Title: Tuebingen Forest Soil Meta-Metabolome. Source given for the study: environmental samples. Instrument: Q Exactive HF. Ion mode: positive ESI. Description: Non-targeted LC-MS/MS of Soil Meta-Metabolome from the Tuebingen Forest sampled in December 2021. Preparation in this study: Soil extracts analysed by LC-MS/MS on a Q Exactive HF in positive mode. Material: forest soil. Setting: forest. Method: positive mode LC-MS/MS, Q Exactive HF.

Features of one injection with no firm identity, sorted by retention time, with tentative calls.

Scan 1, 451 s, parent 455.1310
{74.097, 999}
{151.039, 870} C8H7O3+
{189.091, 289} C12H13O2+
{137.060, 220} C8H9O2+
{153.055, 105} C8H9O3+
{57.071, 104} C4H9+
{95.086, 98} C7H11+
{120.056, 97}
{93.070, 94} C7H9+
{81.070, 88} C6H9+
{152.042, 88}
{157.065, 87} C11H9O+
{107.086, 86} C8H11+
{147.044, 76} C9H7O2+
Result: Likely formula C22H24O9 ([M+Na]+, ion C22H24NaO9+).

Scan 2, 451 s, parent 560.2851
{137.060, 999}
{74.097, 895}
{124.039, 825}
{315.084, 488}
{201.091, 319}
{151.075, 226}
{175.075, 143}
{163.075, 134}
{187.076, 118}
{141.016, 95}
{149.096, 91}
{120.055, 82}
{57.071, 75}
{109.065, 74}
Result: Fragments with one fitting formula: 124.039 C6H6NO2+, 120.055 C6H6N3+, 109.065 C7H9O+, 74.097 C4H12N+, 57.071 C4H9+.

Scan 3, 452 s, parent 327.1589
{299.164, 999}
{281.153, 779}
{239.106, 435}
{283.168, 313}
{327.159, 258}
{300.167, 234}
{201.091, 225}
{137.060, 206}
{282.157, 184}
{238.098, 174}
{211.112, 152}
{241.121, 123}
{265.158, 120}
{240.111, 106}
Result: Ion formula C20H23O4+; adduct and structure open.
